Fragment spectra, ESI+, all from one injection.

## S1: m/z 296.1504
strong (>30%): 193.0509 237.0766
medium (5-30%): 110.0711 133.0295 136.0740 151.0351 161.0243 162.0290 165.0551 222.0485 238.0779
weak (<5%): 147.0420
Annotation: Neutral losses: C3H9N to 237.0766. Small ions: 110.0711 C5H8N3+. No confident formula. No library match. Retention 1.3 min.

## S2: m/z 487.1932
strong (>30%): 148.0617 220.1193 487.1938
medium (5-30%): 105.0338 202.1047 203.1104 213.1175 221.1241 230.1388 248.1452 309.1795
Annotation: Composition C21H31N2O11+; not identified further. A better scan would help confirm this. Retention 1.3 min.

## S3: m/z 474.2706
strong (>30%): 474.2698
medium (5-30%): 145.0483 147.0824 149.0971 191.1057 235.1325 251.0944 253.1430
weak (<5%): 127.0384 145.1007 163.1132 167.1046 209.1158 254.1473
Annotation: Small ions: 145.1007 C11H13+. No confident formula. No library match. Retention 1.9 min.

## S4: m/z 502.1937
strong (>30%): 148.0617 [C6H6N5+] 502.1938 [C23H28N5O8+ precursor]
medium (5-30%): 121.0284 [C7H5O2+] 202.1094 [C10H12N5+] 220.1197 [C10H14N5O+] 382.1731 [C16H24N5O6+ (loss of C7H4O2)]
weak (<5%): 136.0626 [C5H6N5+] 139.0385 149.0643 160.0611 185.0833 203.1134 221.1229 383.1757
Annotation: Ion formula probably C23H28N5O8+. Retention 2.8 min.

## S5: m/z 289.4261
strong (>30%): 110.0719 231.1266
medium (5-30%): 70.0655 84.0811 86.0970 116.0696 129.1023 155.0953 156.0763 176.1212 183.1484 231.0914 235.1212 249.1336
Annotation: Small ions: 86.0970 C5H12N+, 84.0811 C5H10N+, 70.0655 C4H8N+. Often a marker: 84.0811 (lysine or pipecolate immonium), 70.0655 (proline immonium); isomers are possible. No confident formula. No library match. Retention 2.8 min.

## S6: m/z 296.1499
strong (>30%): 119.0488 [C8H7O+ (loss of C7H15NO4)] 147.0435 [C9H7O2+ (loss of C6H15NO3)] 175.0391 207.0652 [C11H11O4+ (loss of C4H11NO)]
medium (5-30%): 72.0798 91.0558 110.0713 120.0775 157.0411 176.0440 179.0732 208.0682 231.1255 251.0895
Annotation: Composition C15H22NO5+; not identified further. Likely class: Cinnamic acids and derivatives. Retention 3.2 min.

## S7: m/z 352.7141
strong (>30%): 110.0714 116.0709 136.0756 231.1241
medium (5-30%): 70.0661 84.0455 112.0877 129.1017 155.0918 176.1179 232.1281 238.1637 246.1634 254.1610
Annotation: Small ions: 136.0756 C8H10NO+, 116.0709 C5H10NO2+, 110.0714 C5H8N3+. Often a marker: 136.0756 (tyrosine immonium), 110.0714 (histidine immonium); isomers are possible. No confident formula. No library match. Retention 3.2 min.

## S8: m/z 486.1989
strong (>30%): 148.0619 [C6H6N5+] 220.1196 [C10H14N5O+] 486.1989 [C23H28N5O7+ precursor]
medium (5-30%): 105.0338 [C7H5O+] 202.1093 [C10H12N5+]
weak (<5%): 136.0616 [C5H6N5+] 149.0640 160.0620 162.0775 185.0827 203.1118 221.1220 249.0777
Annotation: Ion formula probably C23H28N5O7+. Retention 3.3 min.

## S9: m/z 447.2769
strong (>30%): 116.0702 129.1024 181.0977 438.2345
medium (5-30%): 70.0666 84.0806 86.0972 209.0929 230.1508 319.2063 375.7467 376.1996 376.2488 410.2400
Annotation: Small ions: 129.1024 C6H13N2O+, 116.0702 C5H10NO2+, 84.0806 C5H10N+. Often a marker: 84.0806 (lysine or pipecolate immonium); isomers are possible. No confident formula. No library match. Retention 3.4 min.

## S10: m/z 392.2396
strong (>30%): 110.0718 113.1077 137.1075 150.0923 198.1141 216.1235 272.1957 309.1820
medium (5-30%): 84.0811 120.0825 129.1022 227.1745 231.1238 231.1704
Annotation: Small ions: 137.1075 C8H13N2+, 129.1022 C6H13N2O+, 113.1077 C6H13N2+, 110.0718 C5H8N3+, 84.0811 C5H10N+. Often a marker: 110.0718 (histidine immonium), 84.0811 (lysine or pipecolate immonium); isomers are possible. No confident formula. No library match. Retention 3.4 min.

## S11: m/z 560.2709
strong (>30%): 169.0975 [C8H13N2O2+] 245.1143 [C10H17N2O5+]
medium (5-30%): 70.0658 [C4H8N+] 120.0819 [C8H10N+] 136.0740 141.1021 [C7H13N2O+] 148.0607 [C5H10NO4+] 217.1335 [C13H17N2O+] 246.1178 268.1395 [C10H22NO7+] 316.1669 392.1818 [C19H26N3O6+ (loss of C8H12N2O2)] 558.2219 560.2710 [C27H38N5O8+ precursor]
Annotation: [M+H]+ of C27H37N5O8; probably CC(N)C(=O)N1CCCC1C(=O)NC(Cc1ccccc1)C(=O)N1CCCC1C(=O)NC(CCC(=O)O)C(=O)O or a near isomer. Likely class: Polypeptides. Retention 3.4 min.
Structure candidates for C27H37N5O8 [M+H]+, most likely first: CC(N)C(=O)N1CCCC1C(=O)NC(Cc1ccccc1)C(=O)N1CCCC1C(=O)NC(CCC(=O)O)C(=O)O, p=0.76; other, p=0.24

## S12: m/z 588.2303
strong (>30%): 382.1730 [C16H24N5O6+] 588.2304 [C27H34N5O10+ precursor]
medium (5-30%): 148.0620 [C6H6N5+] 202.1089 [C10H12N5+] 207.0657 [C11H11O4+] 220.1195 [C10H14N5O+] 383.1754
weak (<5%): 149.0642 160.0625 175.0393 [C10H7O3+] 203.1125 208.0689 221.1223 384.1777
Annotation: Ion formula probably C27H34N5O10+. Retention 3.5 min.
Structure candidates for C27H33N5O10 [M+H]+, most likely first: COc1cc(C=CC(=O)OCC2OC(OCC(C)=CCNc3ncnc4nc[nH]c34)C(O)C(O)C2O)cc(OC)c1O (in silico), p=0.10; other, p=0.90

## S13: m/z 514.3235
strong (>30%): 202.1090 [C10H12N5+] 220.1197 [C10H14N5O+]
medium (5-30%): 135.0440 [C8H7O2+] 160.0622 [C7H6N5+] 169.1336 [C9H17N2O+] 171.1126 [C8H15N2O2+] 197.1284 [C10H17N2O2+] 199.1084 [C9H15N2O3+] 203.1141 217.1550 [C10H21N2O3+] 221.1220 298.1762 [C14H24N3O4+] 397.2455 [C19H33N4O5+ (loss of C5H11NO2)] 514.3228 [C24H44N5O7+ precursor]
Annotation: Ion formula probably C24H44N5O7+. A better scan would help confirm this. Retention 3.5 min.

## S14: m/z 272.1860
strong (>30%): 85.0283 [C4H5O2+ (loss of C10H21NO2)] 213.1124 [C11H17O4+ (loss of C3H9N)] 272.1852 [C14H26NO4+ precursor]
medium (5-30%): 83.0864 [C6H11+ (loss of C8H15NO4)] 86.0283 111.0842 116.0673 144.0986 201.0774 214.1140 215.1262 219.0948
weak (<5%): 110.0706 156.0785
Annotation: Composition C14H26NO4+; not identified further. Likely class: Fatty Acyls. A better scan would help confirm this. Retention 3.5 min.

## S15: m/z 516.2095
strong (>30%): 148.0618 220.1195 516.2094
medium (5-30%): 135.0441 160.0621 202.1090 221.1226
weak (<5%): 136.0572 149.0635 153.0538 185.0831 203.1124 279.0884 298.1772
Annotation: Small ions: 160.0621 C7H6N5+, 148.0618 C6H6N5+. No confident formula. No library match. Retention 3.5 min.

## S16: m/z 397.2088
strong (>30%): 116.0703 [C5H10NO2+]
medium (5-30%): 70.0663 86.0949 110.0714 [C5H8N3+] 117.0713 141.0671 153.0669 [C7H9N2O2+] 156.0792 169.0594 192.0854 239.1488 [C10H23O6+ (loss of C8H6N4)] 253.0930 [C10H13N4O4+ (loss of C8H16O2)] 254.1545 [C17H20NO+ (loss of CH9N3O5)]
weak (<5%): 84.0442 [C4H6NO+]
Annotation: Ion C18H29N4O6+, likely [M+H]+ of C18H28N4O6; structure open. Likely class: Polypeptides. Retention 3.6 min.
Structure candidates for C18H28N4O6 [M+H]+, most likely first: CC(C)CC(NC(=O)CNC(=O)C1CCC(=O)N1)C(=O)N1CCCC1C(=O)O (in silico), p=0.14; CCC(C)C(NC(=O)CNC(=O)C1CCC(=O)N1)C(=O)N1CCCC1C(=O)O (in silico), p=0.06; other, p=0.80

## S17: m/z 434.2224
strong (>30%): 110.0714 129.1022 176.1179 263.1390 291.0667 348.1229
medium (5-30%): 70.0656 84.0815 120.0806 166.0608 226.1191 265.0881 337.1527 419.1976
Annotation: Small ions: 166.0608 C7H8N3O2+, 129.1022 C6H13N2O+, 120.0806 C8H10N+, 110.0714 C5H8N3+, 84.0815 C5H10N+, 70.0656 C4H8N+. Often a marker: 120.0806 (phenylalanine immonium), 110.0714 (histidine immonium), 70.0656 (proline immonium); isomers are possible. Candidate ion formulas, none certain: C21H32N5O3S+ 0.15. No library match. Retention 3.6 min.

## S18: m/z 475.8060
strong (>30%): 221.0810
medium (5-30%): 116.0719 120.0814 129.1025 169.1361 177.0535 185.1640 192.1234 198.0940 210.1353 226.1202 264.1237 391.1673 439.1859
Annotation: Small ions: 129.1025 C6H13N2O+, 120.0814 C8H10N+. No confident formula. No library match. Retention 3.6 min.

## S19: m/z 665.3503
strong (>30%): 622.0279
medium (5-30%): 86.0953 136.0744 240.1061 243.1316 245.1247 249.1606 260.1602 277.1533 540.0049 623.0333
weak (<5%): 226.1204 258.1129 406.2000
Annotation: Composition C31H49N6O10+; not identified further. A better scan would help confirm this. Some main peaks are unassigned, so the spectrum may be mixed. Retention 3.8 min.

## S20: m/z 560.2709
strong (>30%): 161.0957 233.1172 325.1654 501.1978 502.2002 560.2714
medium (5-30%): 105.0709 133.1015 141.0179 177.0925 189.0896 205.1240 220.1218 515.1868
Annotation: Neutral losses: C3H9N to 501.1978. Small ions: 133.1015 C10H13+. No confident formula. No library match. Retention 3.8 min.

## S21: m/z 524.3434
strong (>30%): 169.1334 [C9H17N2O+] 197.1286 [C10H17N2O2+]
medium (5-30%): 70.0661 [C4H8N+] 86.0965 [C5H12N+] 116.0699 [C5H10NO2+] 170.1364 185.1656 [C10H21N2O+] 198.1320 211.1460 213.1610 215.1389 [C10H19N2O3+] 310.2128 [C16H28N3O3+] 312.1912 [C15H26N3O4+] 313.1965
Annotation: [M+H]+ of C26H45N5O6; a weak lead is CC(C)CC(NC(=O)C(N)C(C)C)C(=O)N1CCCC1C(=O)NC(C(=O)N1CCCC1C(=O)O)C(C)C or something close to it. Likely class: Polypeptides. Retention 3.9 min.
Structure candidates for C26H45N5O6 [M+H]+, most likely first: CC(C)CC(NC(=O)C(N)C(C)C)C(=O)N1CCCC1C(=O)NC(C(=O)N1CCCC1C(=O)O)C(C)C, p=0.59; CCC(C)C(NC(=O)C(N)C(C)C)C(=O)N1CCCC1C(=O)NC(C(=O)N1CCCC1C(=O)O)C(C)C (in silico), p=0.03; other, p=0.38

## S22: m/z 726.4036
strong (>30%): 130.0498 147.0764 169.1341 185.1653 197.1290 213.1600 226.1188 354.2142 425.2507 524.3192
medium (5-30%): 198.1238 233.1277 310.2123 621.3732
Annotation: Small ions: 169.1341 C9H17N2O+, 147.0764 C5H11N2O3+, 130.0498 C5H8NO3+. No confident formula. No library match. Retention 3.9 min.

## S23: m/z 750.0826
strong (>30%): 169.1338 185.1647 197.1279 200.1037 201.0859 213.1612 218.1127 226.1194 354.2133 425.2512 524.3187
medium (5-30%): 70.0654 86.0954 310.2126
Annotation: Small ions: 169.1338 C9H17N2O+, 70.0654 C4H8N+. Often a marker: 70.0654 (proline immonium); isomers are possible. No confident formula. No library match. Retention 4.0 min.

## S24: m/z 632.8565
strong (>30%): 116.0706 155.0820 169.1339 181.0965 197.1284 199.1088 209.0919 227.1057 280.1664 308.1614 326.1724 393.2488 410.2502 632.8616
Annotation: Small ions: 169.1339 C9H17N2O+, 155.0820 C7H11N2O2+, 116.0706 C5H10NO2+. No confident formula. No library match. Retention 4.2 min.

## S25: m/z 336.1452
strong (>30%): 167.0714 [C9H11O3+ (loss of C8H11NO3)] 194.0941 [C11H14O3+•] 220.0978 [C12H14NO3+ (loss of C5H8O3)] 336.1444 [C17H22NO6+ precursor]
medium (5-30%): 98.0617 105.0697 [C8H9+] 126.0556 133.0634 140.0705 161.0602 [C10H9O2+ (loss of C7H13NO4)] 168.0699 181.0860 [C10H13O3+ (loss of C7H9NO3)] 193.0894 [C14H11N+•] 209.1032
Annotation: Ion formula probably C17H22NO6+. Retention 4.4 min.

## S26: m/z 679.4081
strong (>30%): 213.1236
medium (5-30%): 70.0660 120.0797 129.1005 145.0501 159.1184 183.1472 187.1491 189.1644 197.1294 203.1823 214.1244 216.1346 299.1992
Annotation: Small ions: 145.0501 C6H9O4+. No confident formula. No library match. Retention 4.4 min.

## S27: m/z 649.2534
strong (>30%): 336.1215 [C18H19NNaO4+]
medium (5-30%): 169.1351 333.0640 337.1104 [C23H15NO2+•] 338.1271
weak (<5%): 70.0665 129.1025 [C6H13N2O+] 197.1292 226.1168 279.0358 314.1398 334.0635 409.2118 577.3161
Annotation: Composition C36H38N2NaO8+; not identified further. A better scan would help confirm this. Retention 4.5 min.

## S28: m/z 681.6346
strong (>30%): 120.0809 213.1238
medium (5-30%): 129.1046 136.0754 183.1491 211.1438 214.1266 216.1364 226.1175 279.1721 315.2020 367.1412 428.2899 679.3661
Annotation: Small ions: 120.0809 C8H10N+. Often a marker: 120.0809 (phenylalanine immonium); isomers are possible. No confident formula. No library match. Retention 4.5 min.

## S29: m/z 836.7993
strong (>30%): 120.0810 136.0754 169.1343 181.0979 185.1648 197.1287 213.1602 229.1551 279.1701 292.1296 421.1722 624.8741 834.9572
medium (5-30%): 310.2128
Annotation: Small ions: 169.1343 C9H17N2O+, 136.0754 C8H10NO+, 120.0810 C8H10N+. Often a marker: 136.0754 (tyrosine immonium), 120.0810 (phenylalanine immonium); isomers are possible. No confident formula. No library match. Retention 4.6 min.

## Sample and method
Source given for the study: food metagenome
Instrument: maXis
This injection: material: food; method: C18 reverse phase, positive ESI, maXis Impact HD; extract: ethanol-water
Project: GFOP - Food - Plate1-26;28
Accession: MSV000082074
